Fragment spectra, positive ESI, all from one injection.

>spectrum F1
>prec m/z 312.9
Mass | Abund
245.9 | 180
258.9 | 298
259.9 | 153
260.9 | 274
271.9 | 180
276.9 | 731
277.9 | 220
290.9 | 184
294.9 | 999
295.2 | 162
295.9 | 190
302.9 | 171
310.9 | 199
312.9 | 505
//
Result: Likely inorganic or metal-containing ion. (p = 0.65). Eluted at 2859 s.

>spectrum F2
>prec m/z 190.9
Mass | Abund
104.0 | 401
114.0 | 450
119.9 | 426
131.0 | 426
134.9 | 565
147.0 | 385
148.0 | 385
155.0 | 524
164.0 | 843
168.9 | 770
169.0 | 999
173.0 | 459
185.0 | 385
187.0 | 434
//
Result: Likely inorganic or metal-containing ion. (p = 0.65). Eluted at 2867 s.

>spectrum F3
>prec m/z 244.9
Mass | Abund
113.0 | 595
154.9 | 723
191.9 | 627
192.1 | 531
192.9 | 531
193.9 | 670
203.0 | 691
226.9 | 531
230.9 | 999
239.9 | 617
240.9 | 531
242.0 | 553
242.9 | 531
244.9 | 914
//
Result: Likely inorganic or metal-containing ion. (p = 0.65). Eluted at 2874 s.

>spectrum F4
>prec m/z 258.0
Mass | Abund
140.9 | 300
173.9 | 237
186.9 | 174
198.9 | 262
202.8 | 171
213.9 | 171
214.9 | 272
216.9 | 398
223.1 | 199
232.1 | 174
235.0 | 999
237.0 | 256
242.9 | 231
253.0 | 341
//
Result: Likely inorganic or metal-containing ion. (p = 0.65). Eluted at 2877 s.

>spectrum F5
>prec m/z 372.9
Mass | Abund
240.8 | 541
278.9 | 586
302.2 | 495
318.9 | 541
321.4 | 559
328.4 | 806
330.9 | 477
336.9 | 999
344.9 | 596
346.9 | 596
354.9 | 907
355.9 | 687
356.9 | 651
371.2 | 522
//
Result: Likely inorganic or metal-containing ion. (p = 0.65). Eluted at 2884 s.

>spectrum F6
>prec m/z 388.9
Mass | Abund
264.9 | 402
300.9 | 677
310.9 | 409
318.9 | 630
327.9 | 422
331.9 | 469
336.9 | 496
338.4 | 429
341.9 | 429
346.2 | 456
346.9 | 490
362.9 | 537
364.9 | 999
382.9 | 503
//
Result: Likely inorganic or metal-containing ion. (p = 0.65). Eluted at 2889 s.

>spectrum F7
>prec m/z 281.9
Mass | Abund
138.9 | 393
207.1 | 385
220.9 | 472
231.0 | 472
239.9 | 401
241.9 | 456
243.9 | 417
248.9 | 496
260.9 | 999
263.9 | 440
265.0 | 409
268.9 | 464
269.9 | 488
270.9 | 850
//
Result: Likely inorganic or metal-containing ion. (p = 0.65). Eluted at 2890 s.

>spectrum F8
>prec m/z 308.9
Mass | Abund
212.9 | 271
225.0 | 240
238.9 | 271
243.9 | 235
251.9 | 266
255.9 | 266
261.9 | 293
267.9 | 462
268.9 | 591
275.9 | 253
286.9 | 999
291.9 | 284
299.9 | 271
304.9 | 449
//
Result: Likely inorganic or metal-containing ion. (p = 0.65). Eluted at 2892 s.

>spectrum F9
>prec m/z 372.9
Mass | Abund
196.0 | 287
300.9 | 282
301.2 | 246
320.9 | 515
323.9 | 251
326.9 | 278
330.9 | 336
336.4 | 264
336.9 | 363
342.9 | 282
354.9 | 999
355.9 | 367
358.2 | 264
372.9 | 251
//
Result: Likely inorganic or metal-containing ion. (p = 0.65). Eluted at 2904 s.

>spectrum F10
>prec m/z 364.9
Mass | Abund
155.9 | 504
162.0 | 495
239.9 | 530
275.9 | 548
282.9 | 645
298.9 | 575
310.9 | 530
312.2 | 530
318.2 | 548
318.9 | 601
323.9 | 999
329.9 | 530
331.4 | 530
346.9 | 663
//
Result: Likely inorganic or metal-containing ion. (p = 0.65). Eluted at 2916 s.

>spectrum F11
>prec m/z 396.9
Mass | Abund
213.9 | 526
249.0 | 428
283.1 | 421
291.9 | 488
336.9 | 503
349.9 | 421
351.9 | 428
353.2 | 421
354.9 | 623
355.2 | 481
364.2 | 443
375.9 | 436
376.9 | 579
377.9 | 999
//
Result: Likely inorganic or metal-containing ion. (p = 0.65). Eluted at 2924 s.

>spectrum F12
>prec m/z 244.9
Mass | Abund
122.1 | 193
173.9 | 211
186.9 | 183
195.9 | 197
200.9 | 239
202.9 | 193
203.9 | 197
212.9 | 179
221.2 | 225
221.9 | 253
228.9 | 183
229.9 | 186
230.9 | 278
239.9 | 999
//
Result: Likely inorganic or metal-containing ion. (p = 0.65). Eluted at 2932 s.

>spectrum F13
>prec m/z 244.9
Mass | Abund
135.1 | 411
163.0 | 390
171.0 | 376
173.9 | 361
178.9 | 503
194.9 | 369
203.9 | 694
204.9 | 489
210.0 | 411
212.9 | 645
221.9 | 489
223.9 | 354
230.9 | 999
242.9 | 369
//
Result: Likely inorganic or metal-containing ion. (p = 0.65). Eluted at 2936 s.

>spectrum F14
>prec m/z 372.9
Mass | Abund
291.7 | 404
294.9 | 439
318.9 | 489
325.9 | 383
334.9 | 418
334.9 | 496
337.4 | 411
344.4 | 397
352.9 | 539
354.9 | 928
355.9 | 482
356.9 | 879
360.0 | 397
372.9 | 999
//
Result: Likely inorganic or metal-containing ion. (p = 0.65). Eluted at 2944 s.

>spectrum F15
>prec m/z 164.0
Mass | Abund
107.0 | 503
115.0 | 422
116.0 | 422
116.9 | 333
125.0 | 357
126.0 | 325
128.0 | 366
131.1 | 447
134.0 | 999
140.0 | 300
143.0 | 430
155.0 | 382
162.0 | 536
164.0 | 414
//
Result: Likely inorganic or metal-containing ion. (p = 0.65). Eluted at 2949 s.

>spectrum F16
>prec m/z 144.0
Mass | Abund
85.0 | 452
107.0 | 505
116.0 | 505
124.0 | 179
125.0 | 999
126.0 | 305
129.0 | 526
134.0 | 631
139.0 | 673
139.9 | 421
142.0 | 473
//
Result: Likely inorganic or metal-containing ion. (p = 0.65). Eluted at 2952 s.

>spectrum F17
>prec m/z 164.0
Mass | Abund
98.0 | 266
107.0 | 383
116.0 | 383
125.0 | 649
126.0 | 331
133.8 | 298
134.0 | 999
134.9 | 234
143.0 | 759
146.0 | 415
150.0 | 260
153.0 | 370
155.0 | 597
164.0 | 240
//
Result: Likely inorganic or metal-containing ion. (p = 0.65). Eluted at 2954 s.

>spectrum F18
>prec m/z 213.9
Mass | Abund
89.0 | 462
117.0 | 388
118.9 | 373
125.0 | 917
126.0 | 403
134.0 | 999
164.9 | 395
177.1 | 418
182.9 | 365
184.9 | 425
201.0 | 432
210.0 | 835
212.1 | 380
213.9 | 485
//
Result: Likely inorganic or metal-containing ion. (p = 0.65). Eluted at 2956 s.

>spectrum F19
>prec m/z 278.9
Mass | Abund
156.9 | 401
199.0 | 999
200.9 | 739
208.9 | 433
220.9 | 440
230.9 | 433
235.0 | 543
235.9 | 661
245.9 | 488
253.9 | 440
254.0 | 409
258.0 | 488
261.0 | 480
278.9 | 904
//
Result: Likely inorganic or metal-containing ion. (p = 0.65). Eluted at 2958 s.

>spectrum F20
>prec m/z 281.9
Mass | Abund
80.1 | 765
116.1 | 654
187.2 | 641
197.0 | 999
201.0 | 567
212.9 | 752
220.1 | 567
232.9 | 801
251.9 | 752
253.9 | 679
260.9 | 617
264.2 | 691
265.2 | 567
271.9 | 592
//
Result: Likely inorganic or metal-containing ion. (p = 0.65). Eluted at 2959 s.

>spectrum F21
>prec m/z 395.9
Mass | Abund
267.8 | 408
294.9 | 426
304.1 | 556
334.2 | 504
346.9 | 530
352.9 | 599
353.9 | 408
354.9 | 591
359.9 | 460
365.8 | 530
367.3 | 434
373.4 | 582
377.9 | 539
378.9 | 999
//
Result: Likely inorganic or metal-containing ion. (p = 0.65). Eluted at 2962 s.

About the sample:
Acquired on: maXis
Material: plant feed
Dose: 8 mg per 100 uL
Run type: medium control
Dataset: Autism MIA mouse model 20140808
